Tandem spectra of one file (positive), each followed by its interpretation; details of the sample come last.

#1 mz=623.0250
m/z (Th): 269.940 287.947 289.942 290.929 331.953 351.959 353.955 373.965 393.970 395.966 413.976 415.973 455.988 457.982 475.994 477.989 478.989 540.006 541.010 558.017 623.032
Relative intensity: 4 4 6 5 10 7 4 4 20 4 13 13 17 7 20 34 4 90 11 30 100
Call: Likely inorganic or metal-containing ion. (p = 0.80). Eluted at 1.3 min.

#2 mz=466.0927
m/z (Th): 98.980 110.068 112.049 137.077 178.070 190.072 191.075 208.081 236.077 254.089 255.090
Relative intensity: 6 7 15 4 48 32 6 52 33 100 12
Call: Likely formula C14H20N5O11P ([M+H]+, ion C14H21N5O11P+). (p = 0.84). Eluted at 8.3 min.
Peaks:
m/z 112.049 C4H6N3O+
Chance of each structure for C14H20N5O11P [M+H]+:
O=C(O)C(CCO)Nc1nc2c(ncn2C2OC(COP(=O)(O)O)C(O)C2O)c(=O)[nH]1 (0.13)
CC(Nc1nc2c(ncn2C2OC(COP(=O)(O)O)C(O)C2O)c(=O)[nH]1)C(O)C(=O)O (in silico) (0.07)
something else (0.80)

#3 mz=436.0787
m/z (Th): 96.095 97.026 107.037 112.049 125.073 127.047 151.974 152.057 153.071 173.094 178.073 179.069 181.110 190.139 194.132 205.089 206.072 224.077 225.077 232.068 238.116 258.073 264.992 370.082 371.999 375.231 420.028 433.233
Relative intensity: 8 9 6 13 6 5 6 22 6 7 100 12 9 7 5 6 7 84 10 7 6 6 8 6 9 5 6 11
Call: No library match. Candidate ion formulas, none certain: C13H18N5O10S+ (88% of fragment height). Low-mass fragments fit 125.073 C6H9N2O+, 112.049 C4H6N3O+. Eluted at 8.6 min.

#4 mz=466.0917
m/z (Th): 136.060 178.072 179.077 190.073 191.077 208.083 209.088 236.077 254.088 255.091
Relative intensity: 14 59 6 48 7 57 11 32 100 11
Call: Tentative composition C14H21N5O11P+. Likely class: Purine nucleotides. (p = 0.87). Eluted at 8.7 min.

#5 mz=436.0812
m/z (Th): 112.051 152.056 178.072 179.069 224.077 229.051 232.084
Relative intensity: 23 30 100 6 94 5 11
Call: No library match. Candidate ion formulas, none certain: C18H18N3O8S+ (92% of fragment height). Eluted at 9.0 min.

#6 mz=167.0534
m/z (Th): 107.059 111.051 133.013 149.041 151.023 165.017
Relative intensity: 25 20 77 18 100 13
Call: Tentative composition C5H11O6+. A better scan would help confirm this. (p = 0.83). Eluted at 9.1 min.
Peaks:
m/z 133.013 C4H5O5+ loss of CH6O
m/z 151.023 C4H7O6+ loss of CH4
Chance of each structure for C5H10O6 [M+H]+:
Xylonic acid, O=C(O)C(O)C(O)C(O)CO (0.25)
Xylan,Birch, OC1OC(O)C(O)C(O)C1O (0.03)
something else (0.72)

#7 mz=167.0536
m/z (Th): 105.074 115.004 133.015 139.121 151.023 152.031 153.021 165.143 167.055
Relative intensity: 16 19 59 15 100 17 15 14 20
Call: Tentative composition C5H11O6+. (p = 0.86). Eluted at 9.1 min.
Peaks:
m/z 115.004 C4H3O4+ loss of CH8O2
m/z 133.015 C4H5O5+ loss of CH6O
m/z 151.023 C4H7O6+ loss of CH4
m/z 167.055 C5H11O6+ precursor
Chance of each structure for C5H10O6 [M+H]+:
Xylonic acid, O=C(O)C(O)C(O)C(O)CO (0.20)
Xylan,Birch, OC1OC(O)C(O)C(O)C1O (0.05)
something else (0.75)

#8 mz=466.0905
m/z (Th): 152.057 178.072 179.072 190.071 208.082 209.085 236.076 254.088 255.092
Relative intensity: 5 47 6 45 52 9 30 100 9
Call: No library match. Candidate ion formulas, none certain: C19H20N3O9S+ (95% of fragment height). Eluted at 9.4 min.

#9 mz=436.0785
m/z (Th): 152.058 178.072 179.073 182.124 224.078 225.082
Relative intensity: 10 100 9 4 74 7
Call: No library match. Candidate ion formulas, none certain: C12H24NO12P2+ (87% of fragment height). Eluted at 9.4 min.

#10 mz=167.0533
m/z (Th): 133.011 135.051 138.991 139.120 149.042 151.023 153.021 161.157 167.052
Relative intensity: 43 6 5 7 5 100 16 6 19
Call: Tentative composition C5H11O6+. A better scan would help confirm this. (p = 0.69). Eluted at 9.5 min.
Peaks:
m/z 151.023 C4H7O6+ loss of CH4

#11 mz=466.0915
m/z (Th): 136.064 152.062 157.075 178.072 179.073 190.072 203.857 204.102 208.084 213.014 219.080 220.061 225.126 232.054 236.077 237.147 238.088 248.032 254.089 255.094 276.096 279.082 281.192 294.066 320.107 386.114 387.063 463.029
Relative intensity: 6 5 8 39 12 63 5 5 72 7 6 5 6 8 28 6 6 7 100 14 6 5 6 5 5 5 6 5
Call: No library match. Candidate ion formulas, none certain: C19H20N3O9S+ (94% of fragment height). Eluted at 9.9 min.

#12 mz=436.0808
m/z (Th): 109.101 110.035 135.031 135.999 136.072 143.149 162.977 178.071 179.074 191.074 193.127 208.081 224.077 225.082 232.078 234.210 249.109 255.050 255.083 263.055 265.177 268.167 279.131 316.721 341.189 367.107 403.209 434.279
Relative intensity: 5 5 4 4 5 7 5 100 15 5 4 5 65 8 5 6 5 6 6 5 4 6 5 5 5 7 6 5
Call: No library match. Candidate ion formulas, none certain: C18H18N3O8S+ (69% of fragment height); C20H19ClNO8+ (69% of fragment height). Eluted at 9.9 min.

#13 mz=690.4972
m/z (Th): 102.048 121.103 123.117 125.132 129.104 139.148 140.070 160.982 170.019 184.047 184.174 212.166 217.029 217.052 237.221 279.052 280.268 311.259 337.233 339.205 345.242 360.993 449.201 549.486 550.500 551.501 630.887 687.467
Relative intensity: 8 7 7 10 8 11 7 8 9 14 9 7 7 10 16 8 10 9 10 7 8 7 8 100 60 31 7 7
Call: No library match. No confident formula. Low-mass fragments fit 139.148 C10H19+, 129.104 C6H13N2O+, 125.132 C9H17+. Eluted at 10.5 min.

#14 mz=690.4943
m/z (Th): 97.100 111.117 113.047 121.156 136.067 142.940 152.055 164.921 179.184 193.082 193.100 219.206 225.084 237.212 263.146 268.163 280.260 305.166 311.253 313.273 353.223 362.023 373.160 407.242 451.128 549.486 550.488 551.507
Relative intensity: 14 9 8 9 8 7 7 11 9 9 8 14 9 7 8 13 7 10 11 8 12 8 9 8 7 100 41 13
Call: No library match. No confident formula. Low-mass fragments fit 111.117 C8H15+, 97.100 C7H13+. Eluted at 10.6 min.

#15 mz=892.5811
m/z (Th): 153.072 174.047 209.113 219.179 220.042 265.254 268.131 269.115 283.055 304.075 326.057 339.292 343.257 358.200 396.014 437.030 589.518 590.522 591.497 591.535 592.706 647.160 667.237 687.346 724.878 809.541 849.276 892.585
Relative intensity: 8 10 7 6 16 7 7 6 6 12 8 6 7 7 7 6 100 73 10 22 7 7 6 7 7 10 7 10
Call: Tentative composition C46H87NO13P+. A better scan would help confirm this. (p = 0.64). Eluted at 11.0 min.
Peaks:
m/z 265.254 C18H33O+
m/z 589.518 C38H69O4+
m/z 590.522 C34H73NO4P+
m/z 591.497 C37H67O5+
m/z 591.535 C38H71O4+
m/z 892.585 C46H87NO13P+ precursor

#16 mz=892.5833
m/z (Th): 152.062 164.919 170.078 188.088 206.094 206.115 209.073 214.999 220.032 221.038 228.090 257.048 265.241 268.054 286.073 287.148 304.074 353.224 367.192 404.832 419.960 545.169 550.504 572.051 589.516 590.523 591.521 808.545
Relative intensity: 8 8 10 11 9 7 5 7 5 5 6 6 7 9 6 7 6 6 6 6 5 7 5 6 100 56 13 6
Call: Tentative composition C46H87NO13P+. A better scan would help confirm this. (p = 0.69). Eluted at 11.0 min.
Peaks:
m/z 257.048 C7H13O10+
m/z 286.073 C15H12NO5+
m/z 287.148 C14H23O6+
m/z 590.523 C34H73NO4P+
m/z 808.545 C45H79NO9P+ loss of CH8O4

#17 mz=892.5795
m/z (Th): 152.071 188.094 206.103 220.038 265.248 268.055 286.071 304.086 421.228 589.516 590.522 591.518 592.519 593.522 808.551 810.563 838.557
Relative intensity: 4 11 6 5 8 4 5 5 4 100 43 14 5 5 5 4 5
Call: Tentative composition C46H87NO13P+. (p = 0.69). Eluted at 11.3 min.
Peaks:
m/z 152.071 C8H10NO2+
m/z 188.094 C8H14NO4+
m/z 206.103 C8H16NO5+
m/z 593.522 C34H74O5P+
m/z 810.563 C45H81NO9P+ loss of CH6O4
m/z 838.557 C46H81NO10P+ loss of 3 H2O

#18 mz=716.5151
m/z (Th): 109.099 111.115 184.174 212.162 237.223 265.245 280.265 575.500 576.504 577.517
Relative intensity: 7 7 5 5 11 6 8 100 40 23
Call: Tentative composition C39H75NO8P+. (p = 0.74). Eluted at 11.4 min.
Peaks:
m/z 111.115 C8H15+
m/z 212.162 C12H22NO2+
m/z 237.223 C16H29O+
m/z 280.265 C18H34NO+
m/z 575.500 C37H67O4+ loss of C2H8NO4P

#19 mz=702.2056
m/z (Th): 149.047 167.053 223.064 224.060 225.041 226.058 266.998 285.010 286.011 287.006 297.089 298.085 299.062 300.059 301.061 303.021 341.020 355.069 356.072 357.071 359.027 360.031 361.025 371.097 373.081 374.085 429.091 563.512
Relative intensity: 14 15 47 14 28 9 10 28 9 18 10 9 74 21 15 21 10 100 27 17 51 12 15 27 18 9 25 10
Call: Likely siloxane background ion. (p = 0.95). Eluted at 11.9 min.

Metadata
Study organism: Colostethus panamansis
Mass spectrometer: maXis
Run details: medium: R2A broth; extract: ethyl acetate; setting: ventral skin
Data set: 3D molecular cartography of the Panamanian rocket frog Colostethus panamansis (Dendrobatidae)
